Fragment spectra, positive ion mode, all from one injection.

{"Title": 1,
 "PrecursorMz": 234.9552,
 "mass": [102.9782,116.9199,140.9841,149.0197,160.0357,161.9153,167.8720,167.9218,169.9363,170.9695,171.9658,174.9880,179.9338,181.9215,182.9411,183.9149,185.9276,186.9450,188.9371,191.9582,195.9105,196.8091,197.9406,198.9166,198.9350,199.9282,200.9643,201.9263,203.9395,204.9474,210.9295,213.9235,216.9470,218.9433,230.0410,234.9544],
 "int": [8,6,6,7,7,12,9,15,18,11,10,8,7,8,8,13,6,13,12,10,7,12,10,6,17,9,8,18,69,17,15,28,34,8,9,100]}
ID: Losses from the precursor: H2O to 216.9470, 2 H2O to 198.9350. Retention 10.5 min.

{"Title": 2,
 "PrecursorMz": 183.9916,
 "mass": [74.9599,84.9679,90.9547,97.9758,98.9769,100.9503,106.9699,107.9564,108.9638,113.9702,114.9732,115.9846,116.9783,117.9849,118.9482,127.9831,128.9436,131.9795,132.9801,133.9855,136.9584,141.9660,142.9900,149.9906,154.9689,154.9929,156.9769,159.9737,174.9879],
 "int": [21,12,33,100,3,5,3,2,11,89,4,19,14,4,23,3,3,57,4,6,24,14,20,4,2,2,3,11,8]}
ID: Reads as inorganic or metal-containing ion. Confidence 0.80. Retention 10.5 min.

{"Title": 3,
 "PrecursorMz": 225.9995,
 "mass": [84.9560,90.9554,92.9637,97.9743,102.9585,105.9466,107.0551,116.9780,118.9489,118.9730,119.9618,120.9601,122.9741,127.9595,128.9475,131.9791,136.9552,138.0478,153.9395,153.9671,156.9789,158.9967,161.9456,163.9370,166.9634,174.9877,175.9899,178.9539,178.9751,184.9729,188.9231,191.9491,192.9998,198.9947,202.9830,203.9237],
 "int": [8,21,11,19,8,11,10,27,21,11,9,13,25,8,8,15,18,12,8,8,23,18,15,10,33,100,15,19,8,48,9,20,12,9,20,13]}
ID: Candidate ion formulas, none certain: C9H8NO2S2+ 0.41. Retention 10.5 min.

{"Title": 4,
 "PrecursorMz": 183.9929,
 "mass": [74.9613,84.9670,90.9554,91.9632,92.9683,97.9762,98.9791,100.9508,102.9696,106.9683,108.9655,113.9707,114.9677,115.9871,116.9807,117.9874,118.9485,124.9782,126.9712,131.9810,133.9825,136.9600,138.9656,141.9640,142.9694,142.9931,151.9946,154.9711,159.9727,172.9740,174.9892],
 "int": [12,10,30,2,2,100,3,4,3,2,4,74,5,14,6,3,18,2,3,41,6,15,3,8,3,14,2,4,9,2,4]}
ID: Reads as inorganic or metal-containing ion. Confidence 0.80. Retention 10.5 min.

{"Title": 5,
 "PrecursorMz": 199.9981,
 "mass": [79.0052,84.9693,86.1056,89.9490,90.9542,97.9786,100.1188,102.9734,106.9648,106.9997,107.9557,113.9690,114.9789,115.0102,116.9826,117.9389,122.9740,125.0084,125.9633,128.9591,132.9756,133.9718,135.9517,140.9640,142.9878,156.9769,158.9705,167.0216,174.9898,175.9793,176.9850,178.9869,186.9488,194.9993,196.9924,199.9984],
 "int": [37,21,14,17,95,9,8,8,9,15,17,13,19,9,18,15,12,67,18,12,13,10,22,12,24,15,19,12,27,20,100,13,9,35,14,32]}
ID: Reads as inorganic or metal-containing ion. Confidence 0.80. Retention 10.4 min.

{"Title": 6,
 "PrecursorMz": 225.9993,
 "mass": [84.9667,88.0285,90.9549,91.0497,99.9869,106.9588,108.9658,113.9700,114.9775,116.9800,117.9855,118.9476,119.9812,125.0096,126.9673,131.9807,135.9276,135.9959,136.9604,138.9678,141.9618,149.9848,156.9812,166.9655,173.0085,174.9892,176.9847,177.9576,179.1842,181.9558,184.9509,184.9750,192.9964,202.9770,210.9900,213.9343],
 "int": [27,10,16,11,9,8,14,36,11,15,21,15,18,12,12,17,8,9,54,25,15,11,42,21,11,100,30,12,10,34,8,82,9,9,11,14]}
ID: Candidate ion formulas, none certain: C9H8NO2S2+ 0.24. Retention 10.5 min.

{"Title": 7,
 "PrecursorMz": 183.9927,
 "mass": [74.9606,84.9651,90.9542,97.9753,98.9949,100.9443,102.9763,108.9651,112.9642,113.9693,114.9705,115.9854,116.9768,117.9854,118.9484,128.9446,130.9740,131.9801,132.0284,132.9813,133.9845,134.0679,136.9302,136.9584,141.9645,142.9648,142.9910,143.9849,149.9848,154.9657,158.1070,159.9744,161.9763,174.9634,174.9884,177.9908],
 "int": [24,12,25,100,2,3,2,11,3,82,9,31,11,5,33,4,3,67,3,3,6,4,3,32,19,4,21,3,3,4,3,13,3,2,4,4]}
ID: Reads as inorganic or metal-containing ion. Confidence 0.80. Retention 10.5 min.

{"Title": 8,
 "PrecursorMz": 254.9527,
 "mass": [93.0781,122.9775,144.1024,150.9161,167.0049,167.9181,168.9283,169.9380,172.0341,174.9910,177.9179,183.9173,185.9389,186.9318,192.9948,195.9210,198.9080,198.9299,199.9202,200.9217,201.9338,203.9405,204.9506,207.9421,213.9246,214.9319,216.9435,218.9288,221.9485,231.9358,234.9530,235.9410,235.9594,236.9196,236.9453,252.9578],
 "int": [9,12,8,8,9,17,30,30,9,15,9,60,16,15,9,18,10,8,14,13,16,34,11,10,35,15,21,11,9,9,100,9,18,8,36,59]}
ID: Reads as inorganic or metal-containing ion. This scan alone may not settle the call. Confidence 0.78. Retention 10.4 min.

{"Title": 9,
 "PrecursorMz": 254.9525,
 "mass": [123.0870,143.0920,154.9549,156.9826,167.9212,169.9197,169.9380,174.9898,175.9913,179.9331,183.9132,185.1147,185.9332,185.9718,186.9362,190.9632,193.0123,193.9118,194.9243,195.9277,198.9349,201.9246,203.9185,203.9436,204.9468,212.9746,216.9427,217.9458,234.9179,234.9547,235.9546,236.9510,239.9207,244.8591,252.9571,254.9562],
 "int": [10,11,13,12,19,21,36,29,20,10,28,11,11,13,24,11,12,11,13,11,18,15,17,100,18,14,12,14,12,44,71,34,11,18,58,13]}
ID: Reads as inorganic or metal-containing ion. This scan alone may not settle the call. Confidence 0.78. Retention 10.5 min.

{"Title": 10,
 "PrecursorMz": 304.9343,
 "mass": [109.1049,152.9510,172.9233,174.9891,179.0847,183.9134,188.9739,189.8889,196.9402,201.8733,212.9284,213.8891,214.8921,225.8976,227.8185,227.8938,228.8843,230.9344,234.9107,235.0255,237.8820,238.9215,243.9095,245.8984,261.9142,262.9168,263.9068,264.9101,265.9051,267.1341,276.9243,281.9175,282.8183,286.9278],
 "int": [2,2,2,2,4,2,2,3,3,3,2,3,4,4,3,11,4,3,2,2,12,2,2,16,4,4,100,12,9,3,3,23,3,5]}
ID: Reads as inorganic or metal-containing ion. Confidence 0.80. Retention 10.5 min.

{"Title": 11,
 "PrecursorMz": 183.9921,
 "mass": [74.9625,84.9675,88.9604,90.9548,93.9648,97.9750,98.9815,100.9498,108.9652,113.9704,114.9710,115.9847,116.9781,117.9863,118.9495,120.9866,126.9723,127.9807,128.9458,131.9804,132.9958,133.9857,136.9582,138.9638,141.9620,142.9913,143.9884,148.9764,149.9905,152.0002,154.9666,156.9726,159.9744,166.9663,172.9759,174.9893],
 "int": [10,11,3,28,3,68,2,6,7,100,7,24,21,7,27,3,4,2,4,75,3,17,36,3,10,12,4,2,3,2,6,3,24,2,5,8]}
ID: Reads as inorganic or metal-containing ion. Confidence 0.80. Retention 10.4 min.

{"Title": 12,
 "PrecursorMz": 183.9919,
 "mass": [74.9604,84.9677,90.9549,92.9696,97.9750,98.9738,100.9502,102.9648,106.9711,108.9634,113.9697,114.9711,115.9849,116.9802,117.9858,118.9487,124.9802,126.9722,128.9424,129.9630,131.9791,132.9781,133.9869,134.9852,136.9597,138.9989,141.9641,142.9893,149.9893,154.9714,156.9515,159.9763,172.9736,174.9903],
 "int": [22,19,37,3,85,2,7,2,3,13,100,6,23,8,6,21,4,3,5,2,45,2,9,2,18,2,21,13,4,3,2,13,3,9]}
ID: Reads as inorganic or metal-containing ion. Confidence 0.80. Retention 10.5 min.

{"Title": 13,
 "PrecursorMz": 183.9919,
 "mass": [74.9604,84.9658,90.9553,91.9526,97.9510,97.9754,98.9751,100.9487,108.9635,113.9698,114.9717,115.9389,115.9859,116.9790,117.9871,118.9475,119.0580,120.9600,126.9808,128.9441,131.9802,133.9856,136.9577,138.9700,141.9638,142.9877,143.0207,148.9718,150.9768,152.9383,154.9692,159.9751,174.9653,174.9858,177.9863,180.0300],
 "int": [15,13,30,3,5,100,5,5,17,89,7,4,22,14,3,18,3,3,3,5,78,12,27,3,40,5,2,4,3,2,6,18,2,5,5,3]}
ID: Reads as inorganic or metal-containing ion. Confidence 0.80. Retention 10.4 min.

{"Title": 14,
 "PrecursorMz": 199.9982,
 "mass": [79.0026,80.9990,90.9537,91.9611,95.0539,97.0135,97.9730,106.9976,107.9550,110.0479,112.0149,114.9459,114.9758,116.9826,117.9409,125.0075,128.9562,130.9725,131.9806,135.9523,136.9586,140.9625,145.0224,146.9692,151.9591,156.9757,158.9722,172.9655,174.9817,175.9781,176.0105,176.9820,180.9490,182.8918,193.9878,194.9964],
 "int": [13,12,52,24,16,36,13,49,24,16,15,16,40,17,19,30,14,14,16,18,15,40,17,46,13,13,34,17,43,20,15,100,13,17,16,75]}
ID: Reads as inorganic or metal-containing ion. This scan alone may not settle the call. Confidence 0.78. Retention 10.4 min.

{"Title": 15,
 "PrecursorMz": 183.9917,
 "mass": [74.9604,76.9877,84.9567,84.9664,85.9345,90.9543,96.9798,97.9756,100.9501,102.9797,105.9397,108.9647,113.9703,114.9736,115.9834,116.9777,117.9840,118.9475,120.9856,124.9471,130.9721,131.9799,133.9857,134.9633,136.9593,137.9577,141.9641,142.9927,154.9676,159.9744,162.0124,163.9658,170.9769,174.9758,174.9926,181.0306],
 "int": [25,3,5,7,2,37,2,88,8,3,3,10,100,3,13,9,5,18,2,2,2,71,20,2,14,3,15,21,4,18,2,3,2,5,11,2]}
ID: Reads as inorganic or metal-containing ion. Confidence 0.80. Retention 10.4 min.

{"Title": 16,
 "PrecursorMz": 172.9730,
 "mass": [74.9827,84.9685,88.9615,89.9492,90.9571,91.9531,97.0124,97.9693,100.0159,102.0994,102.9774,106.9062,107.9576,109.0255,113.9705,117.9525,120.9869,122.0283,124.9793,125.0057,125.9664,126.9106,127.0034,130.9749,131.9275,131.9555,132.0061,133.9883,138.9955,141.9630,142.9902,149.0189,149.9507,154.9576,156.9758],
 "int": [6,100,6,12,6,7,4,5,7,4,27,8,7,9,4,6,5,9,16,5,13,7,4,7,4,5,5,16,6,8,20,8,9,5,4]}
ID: Reads as inorganic or metal-containing ion. This scan alone may not settle the call. Confidence 0.78. Retention 10.4 min.

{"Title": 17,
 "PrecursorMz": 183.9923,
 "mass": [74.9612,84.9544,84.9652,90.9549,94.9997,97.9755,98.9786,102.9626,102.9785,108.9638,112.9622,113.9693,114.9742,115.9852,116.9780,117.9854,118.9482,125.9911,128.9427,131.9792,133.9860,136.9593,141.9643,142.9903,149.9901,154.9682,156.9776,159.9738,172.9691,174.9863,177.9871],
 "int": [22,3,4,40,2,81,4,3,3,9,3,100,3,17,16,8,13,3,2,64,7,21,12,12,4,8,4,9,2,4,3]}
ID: Reads as inorganic or metal-containing ion. Confidence 0.80. Retention 10.4 min.

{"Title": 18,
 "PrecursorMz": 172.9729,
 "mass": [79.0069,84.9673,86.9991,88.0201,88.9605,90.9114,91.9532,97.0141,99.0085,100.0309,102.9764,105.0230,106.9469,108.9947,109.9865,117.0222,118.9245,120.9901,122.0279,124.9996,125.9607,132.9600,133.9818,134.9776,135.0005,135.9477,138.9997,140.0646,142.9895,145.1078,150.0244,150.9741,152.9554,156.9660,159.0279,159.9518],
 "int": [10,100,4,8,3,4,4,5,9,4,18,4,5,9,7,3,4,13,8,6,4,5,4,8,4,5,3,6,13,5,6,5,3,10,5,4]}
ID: Reads as inorganic or metal-containing ion. This scan alone may not settle the call. Confidence 0.78. Retention 10.4 min.

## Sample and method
Sample origin: Mus musculus
Mass spectrometer: impact
Study design: Mouse ears were infected intradermally with Leishmania major or left uninfected, and tissue from the lesion center and the surrounding edge was collected 8 weeks later. The study asks how infection changes host tissue metabolite profiles, mainly glycerophosphocholines.
Run details: extract: organic (dichloromethane:methanol 3:1); treatment: uninfected control; material: ear tissue, lesion-adjacent edge or matched edge; time: 8 weeks post-infection
Data set: Leishmania major ear infection Apr 2017
